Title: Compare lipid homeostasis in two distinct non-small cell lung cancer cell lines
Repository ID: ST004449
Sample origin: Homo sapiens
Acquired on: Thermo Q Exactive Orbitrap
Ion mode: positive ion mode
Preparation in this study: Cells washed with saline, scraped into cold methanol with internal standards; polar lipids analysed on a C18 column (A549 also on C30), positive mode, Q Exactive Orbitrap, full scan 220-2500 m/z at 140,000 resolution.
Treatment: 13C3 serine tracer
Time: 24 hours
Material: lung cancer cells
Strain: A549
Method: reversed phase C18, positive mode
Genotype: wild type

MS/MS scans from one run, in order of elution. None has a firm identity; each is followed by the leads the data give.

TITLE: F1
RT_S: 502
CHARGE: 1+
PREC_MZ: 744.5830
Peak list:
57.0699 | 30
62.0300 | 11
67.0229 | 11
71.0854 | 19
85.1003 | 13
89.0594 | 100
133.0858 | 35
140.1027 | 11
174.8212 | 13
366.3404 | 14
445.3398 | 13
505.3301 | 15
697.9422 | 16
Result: Tentatively CCCCCCCCCCCCCCCCOCCOCCOCCOCCOCCOCCOCCOCCOCCOCCOCCO or a related isomer (C38H78O12, [M+NH4]+). Class: Organooxygen compounds. Estimated probability 0.60.
Peaks: 57.0699: C4H9+; 71.0854: C5H11+; 85.1003: C6H13+; 89.0594: C4H9O2+; 133.0858: C6H13O3+
Candidates for C38H78O12 [M+NH4]+, with the chance of each: CCCCCCCCCCCCCCCCOCCOCCOCCOCCOCCOCCOCCOCCOCCOCCOCCO 0.60; none of these 0.40

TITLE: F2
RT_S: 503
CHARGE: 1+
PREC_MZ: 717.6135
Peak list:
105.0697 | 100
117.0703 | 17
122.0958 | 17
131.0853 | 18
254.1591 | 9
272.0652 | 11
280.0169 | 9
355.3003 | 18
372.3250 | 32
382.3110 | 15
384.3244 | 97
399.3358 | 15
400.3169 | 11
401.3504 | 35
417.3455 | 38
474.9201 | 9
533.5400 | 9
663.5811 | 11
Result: Precursor loses 3 H2O to 663.5811. Ranked ion formulas (unconfirmed): C44H81N2O5+ 0.76. Under C44H81N2O5+: fragments: 663.5811 C44H75N2O2+, 533.5400 C35H69N2O+, 417.3455 C26H45N2O2+, 401.3504 C26H45N2O+, 399.3358 C26H43N2O+, 384.3244 C26H42NO+, 382.3110 C26H40NO+, 372.3250 C25H42NO+, 131.0853 C10H11+, 122.0958 C8H12N+, 117.0703 C9H9+, 105.0697 C8H9+.

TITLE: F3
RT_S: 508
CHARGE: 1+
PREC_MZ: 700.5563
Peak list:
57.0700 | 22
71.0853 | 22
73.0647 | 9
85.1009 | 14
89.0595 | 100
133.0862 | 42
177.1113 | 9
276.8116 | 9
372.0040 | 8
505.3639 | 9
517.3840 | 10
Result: Tentatively CCCCCCCCCCCCCCCCOCCOCCOCCOCCOCCOCCOCCOCCOCCOCCO or a related isomer (C36H74O11, [M+NH4]+). Class: Organooxygen compounds. Estimated probability 0.57.
Peaks: 57.0700: C4H9+; 71.0853: C5H11+; 73.0647: C4H9O+; 85.1009: C6H13+; 89.0595: C4H9O2+; 133.0862: C6H13O3+; 177.1113: C8H17O4+
Candidates for C36H74O11 [M+NH4]+, with the chance of each: CCCCCCCCCCCCCCCCOCCOCCOCCOCCOCCOCCOCCOCCOCCOCCO 0.57; none of these 0.43

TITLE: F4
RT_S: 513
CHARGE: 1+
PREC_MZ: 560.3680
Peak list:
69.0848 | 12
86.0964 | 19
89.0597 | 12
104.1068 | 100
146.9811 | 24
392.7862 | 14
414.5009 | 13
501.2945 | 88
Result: Probably LPC 19:0, C27H56NO7P, as [M+Na]+. Estimated probability 0.87.
Peaks: 86.0964: C5H12N+; 104.1068: C5H14NO+; 146.9811: C2H5NaO4P+; 501.2945: C24H47NaO7P+

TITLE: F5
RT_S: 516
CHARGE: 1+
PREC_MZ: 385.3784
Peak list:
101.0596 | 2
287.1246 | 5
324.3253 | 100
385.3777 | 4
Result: Best ion formula, uncertain: C23H49N2O2+. Estimated probability 0.69. The spectrum may be mixed.
Peaks: 324.3253: C21H42NO+; 385.3777: C23H49N2O2+ (precursor)

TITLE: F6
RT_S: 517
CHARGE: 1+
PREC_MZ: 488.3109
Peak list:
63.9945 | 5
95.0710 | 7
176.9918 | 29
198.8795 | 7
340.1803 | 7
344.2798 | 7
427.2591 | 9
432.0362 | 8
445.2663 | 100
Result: The ion is C23H48NNaO6P+.

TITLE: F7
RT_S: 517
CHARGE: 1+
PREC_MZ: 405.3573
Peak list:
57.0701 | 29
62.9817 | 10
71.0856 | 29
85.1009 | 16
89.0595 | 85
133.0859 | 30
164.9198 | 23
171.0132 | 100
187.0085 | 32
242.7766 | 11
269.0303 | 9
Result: Best ion formula, uncertain: C23H49O5+. This spectrum alone may not be enough to confirm it. Estimated probability 0.66.
Peaks: 57.0701: C4H9+; 71.0856: C5H11+; 85.1009: C6H13+
Candidates for C23H48O5 [M+H]+, with the chance of each: 2-[2-[2-(2-pentadecoxyethoxy)ethoxy]ethoxy]ethanol, CCCCCCCCCCCCCCCOCCOCCOCCOCCO 0.38; none of these 0.62

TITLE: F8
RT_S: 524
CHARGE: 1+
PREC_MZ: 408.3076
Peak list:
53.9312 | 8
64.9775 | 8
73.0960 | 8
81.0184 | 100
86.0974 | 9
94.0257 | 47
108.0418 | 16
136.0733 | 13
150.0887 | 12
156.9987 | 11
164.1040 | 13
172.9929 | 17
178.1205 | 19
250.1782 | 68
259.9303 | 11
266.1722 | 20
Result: Ranked ion formulas (unconfirmed): C22H43NNaO4+ 0.10.

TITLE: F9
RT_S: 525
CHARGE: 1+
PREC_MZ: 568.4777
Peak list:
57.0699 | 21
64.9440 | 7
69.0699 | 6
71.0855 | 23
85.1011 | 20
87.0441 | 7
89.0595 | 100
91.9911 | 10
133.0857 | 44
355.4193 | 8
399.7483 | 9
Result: Tentatively CCCCCCCCCCCCCCCCOCCOCCOCCOCCOCCOCCOCCO or a related isomer (C30H62O8, [M+NH4]+). Class: Organooxygen compounds. Estimated probability 0.64.
Peaks: 57.0699: C4H9+; 69.0699: C5H9+; 71.0855: C5H11+; 85.1011: C6H13+; 87.0441: C4H7O2+
Candidates for C30H62O8 [M+NH4]+, with the chance of each: CCCCCCCCCCCCCCCCOCCOCCOCCOCCOCCOCCOCCO 0.64; none of these 0.36

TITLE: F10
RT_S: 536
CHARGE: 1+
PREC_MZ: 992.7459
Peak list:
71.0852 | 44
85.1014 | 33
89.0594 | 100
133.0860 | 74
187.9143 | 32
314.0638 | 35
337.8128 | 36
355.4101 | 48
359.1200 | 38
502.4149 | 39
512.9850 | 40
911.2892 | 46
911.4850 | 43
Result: Best ion formula, uncertain: C50H106NO17+. This spectrum alone may not be enough to confirm it. Estimated probability 0.56.
Peaks: 71.0852: C5H11+; 85.1014: C6H13+; 89.0594: C4H9O2+; 133.0860: C6H13O3+; 314.0638: C13H14O9+•; 359.1200: C15H21NO9+•; 502.4149: C36H54O+•

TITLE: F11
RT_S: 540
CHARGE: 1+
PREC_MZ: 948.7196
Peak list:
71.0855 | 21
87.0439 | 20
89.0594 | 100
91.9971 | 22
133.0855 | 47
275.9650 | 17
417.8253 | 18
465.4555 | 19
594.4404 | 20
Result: By mass alone: 133.0855 C6H13O3+, 89.0594 C4H9O2+, 87.0439 C4H7O2+, 71.0855 C5H11+. Commonly read as 133.0855 (polyethylene glycol unit), 89.0594 (polyethylene glycol unit), though other structures fit.

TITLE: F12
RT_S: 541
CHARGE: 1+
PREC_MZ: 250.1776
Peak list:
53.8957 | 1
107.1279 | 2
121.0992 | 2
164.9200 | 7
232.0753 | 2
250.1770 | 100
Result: The ion is C13H25NNaO2+. Another ion of the same compound would help confirm this.

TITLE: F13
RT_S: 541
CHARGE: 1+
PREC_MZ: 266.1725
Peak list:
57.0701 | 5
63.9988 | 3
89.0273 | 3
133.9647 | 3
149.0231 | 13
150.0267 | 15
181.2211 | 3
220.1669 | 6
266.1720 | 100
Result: The ion is C13H25NNaO3+. Another ion of the same compound would help confirm this.

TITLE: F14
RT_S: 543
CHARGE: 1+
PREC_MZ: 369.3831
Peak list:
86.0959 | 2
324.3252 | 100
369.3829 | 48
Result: [M+H]+ of C23H48N2O; probably Stearamidopropyl dimethylamine, CCCCCCCCCCCCCCCCCC(=O)NCCCN(C)C or a near isomer. Class: Fatty Acyls. Estimated probability 0.81.
Peaks: 324.3252: C21H42NO+; 369.3829: C23H49N2O+ (precursor)
Candidates for C23H48N2O [M+H]+, with the chance of each: Stearamidopropyl dimethylamine, CCCCCCCCCCCCCCCCCC(=O)NCCCN(C)C 0.81; none of these 0.19

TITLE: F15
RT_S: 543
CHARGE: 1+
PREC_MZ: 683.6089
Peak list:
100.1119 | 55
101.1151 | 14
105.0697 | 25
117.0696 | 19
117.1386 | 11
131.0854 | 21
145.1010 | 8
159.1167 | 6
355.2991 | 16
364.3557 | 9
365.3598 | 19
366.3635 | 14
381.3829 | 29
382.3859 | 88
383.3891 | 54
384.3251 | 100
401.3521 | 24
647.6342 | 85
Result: By mass alone: 159.1167 C12H15+, 145.1010 C11H13+, 131.0854 C10H11+, 117.1386 C6H17N2+, 117.0696 C9H9+, 105.0697 C8H9+, 100.1119 C6H14N+. The spectrum may be mixed.

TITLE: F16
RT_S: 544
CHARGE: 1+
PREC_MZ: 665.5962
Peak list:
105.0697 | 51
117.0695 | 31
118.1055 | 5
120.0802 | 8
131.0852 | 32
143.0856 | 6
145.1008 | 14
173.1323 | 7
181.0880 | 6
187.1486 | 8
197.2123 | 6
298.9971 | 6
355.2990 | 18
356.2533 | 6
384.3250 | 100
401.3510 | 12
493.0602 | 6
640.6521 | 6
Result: Best ion formula, uncertain: C44H77N2O2+. Estimated probability 0.53.
Peaks: 105.0697: C8H9+; 117.0695: C9H9+; 120.0802: C8H10N+; 131.0852: C10H11+; 143.0856: C11H11+; 145.1008: C11H13+; 173.1323: C13H17+; 187.1486: C14H19+; 355.2990: C25H39O+; 384.3250: C26H42NO+; 401.3510: C26H45N2O+
Candidates for C44H76N2O2 [M+H]+, with the chance of each: CCCCCCCCC=CCCCCCCCC(=O)NCc1cccc(CNC(=O)CCCCCCCC=CCCCCCCCC)c1 0.16; CCCCCCCCC=CCCCCCCCC(=O)NCc1ccc(CNC(=O)CCCCCCCC=CCCCCCCCC)cc1 0.05; none of these 0.79

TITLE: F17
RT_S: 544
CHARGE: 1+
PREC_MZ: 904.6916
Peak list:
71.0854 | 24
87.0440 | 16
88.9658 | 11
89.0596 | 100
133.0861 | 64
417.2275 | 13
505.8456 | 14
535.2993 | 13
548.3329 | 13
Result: C46H98NO15+; most likely C46H94O15 as [M+NH4]+. No structure assigned. Class: Organooxygen compounds. Estimated probability 0.88.
Peaks: 71.0854: C5H11+; 87.0440: C4H7O2+; 89.0596: C4H9O2+; 133.0861: C6H13O3+; 417.2275: C24H33O6+
Candidates for C46H94O15 [M+NH4]+, with the chance of each: CCCCCCCCCCCCCCCCCCOCCOCCOCCOCCOCCOCCOCCOCCOCCOCCOCCOCCOCCOCCO 0.49; none of these 0.51

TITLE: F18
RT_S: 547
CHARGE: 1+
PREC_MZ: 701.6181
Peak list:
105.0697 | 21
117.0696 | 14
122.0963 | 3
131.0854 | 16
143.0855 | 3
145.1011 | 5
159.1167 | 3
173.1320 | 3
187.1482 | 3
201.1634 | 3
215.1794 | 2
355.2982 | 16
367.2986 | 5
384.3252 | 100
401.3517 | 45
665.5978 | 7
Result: Best ion formula, uncertain: C44H81N2O4+. Class: Fatty Acyls. Estimated probability 0.67.
Peaks: 105.0697: C8H9+; 117.0696: C9H9+; 131.0854: C10H11+; 145.1011: C11H13+; 355.2982: C25H39O+; 367.2986: C26H39O+; 384.3252: C26H42NO+; 401.3517: C26H45N2O+; 665.5978: C44H77N2O2+
Candidates for C44H80N2O4 [M+H]+, with the chance of each: CCCCCCC(O)CCCCCCCCCCC(=O)NCc1cccc(CNC(=O)CCCCCCCCCCC(O)CCCCCC)c1 0.33; none of these 0.67

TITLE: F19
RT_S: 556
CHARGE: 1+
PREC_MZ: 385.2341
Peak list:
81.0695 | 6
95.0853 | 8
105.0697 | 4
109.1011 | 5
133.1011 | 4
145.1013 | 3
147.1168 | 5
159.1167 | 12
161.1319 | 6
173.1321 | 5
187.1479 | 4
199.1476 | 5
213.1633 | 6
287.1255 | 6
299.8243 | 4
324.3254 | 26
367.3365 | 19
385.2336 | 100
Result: Best ion formula, uncertain: C22H34NaO4+. This scan alone may not settle the call. Estimated probability 0.69.
Peaks: 81.0695: C6H9+; 95.0853: C7H11+; 105.0697: C8H9+; 109.1011: C8H13+; 133.1011: C10H13+; 145.1013: C11H13+; 147.1168: C11H15+; 159.1167: C12H15+; 161.1319: C12H17+; 173.1321: C13H17+; 187.1479: C14H19+; 199.1476: C15H19+; 213.1633: C16H21+; 287.1255: C15H20NaO4+; 385.2336: C22H34NaO4+ (precursor)

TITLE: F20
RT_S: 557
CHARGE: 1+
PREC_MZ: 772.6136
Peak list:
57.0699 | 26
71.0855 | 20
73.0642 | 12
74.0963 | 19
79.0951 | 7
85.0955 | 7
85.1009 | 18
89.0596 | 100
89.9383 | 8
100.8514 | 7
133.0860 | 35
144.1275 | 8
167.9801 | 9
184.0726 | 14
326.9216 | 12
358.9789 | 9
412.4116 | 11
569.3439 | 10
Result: Tentatively CCCCCCCCCCCCCCCCCCOCCOCCOCCOCCOCCOCCOCCOCCOCCOCCOCCO or a related isomer (C40H82O12, [M+NH4]+). Class: Organooxygen compounds. Estimated probability 0.57.
Peaks: 57.0699: C4H9+; 71.0855: C5H11+; 73.0642: C4H9O+; 85.1009: C6H13+; 89.0596: C4H9O2+; 133.0860: C6H13O3+; 184.0726: C9H12O4+•
Candidates for C40H82O12 [M+NH4]+, with the chance of each: CCCCCCCCCCCCCCCCCCOCCOCCOCCOCCOCCOCCOCCOCCOCCOCCOCCO 0.57; none of these 0.43

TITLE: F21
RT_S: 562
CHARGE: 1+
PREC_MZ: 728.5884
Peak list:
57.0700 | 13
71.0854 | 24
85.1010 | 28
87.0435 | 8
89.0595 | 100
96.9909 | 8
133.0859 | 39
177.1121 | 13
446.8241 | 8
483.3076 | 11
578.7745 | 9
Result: Tentatively CCCCCCCCCCCCCCCCCCOCCOCCOCCOCCOCCOCCOCCOCCOCCOCCO or a related isomer (C38H78O11, [M+NH4]+). Class: Organooxygen compounds. Estimated probability 0.67.
Peaks: 57.0700: C4H9+; 71.0854: C5H11+; 85.1010: C6H13+; 87.0435: C4H7O2+; 96.9909: C4HO3+
Candidates for C38H78O11 [M+NH4]+, with the chance of each: CCCCCCCCCCCCCCCCCCOCCOCCOCCOCCOCCOCCOCCOCCOCCOCCO 0.67; none of these 0.33

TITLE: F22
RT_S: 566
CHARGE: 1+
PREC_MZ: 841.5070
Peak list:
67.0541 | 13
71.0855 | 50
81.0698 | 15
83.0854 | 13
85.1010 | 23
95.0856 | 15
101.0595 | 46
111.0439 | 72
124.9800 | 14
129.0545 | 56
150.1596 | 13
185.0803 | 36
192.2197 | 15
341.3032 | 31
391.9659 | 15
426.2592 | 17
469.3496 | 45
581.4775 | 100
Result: By mass alone: 129.0545 C6H9O3+, 111.0439 C6H7O2+, 101.0595 C5H9O2+, 95.0856 C7H11+, 85.1010 C6H13+, 83.0854 C6H11+, 81.0698 C6H9+, 71.0855 C5H11+, 67.0541 C5H7+.

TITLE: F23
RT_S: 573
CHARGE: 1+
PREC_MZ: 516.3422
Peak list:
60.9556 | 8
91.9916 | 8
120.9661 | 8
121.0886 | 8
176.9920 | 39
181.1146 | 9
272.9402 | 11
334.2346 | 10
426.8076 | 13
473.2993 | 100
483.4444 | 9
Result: Tentatively the lipid LPE O-20:1 (C25H52NO6P, [M+Na]+). Estimated probability 0.70.
Peaks: 176.9920: C3H7NaO5P+; 473.2993: C23H47NaO6P+

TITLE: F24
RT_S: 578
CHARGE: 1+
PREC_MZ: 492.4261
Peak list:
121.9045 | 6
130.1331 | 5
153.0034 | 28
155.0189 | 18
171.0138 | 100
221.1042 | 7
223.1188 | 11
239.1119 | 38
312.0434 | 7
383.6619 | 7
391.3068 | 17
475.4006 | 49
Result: Precursor loses NH3 to 475.4006. By mass alone: 130.1331 C6H16N3+.

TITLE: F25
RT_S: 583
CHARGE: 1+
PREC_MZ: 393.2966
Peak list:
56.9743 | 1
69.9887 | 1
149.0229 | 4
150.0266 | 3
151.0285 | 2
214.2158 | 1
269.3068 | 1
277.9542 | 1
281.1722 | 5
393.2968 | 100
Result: The ion is C22H42NaO4+. This scan alone may not settle the call.
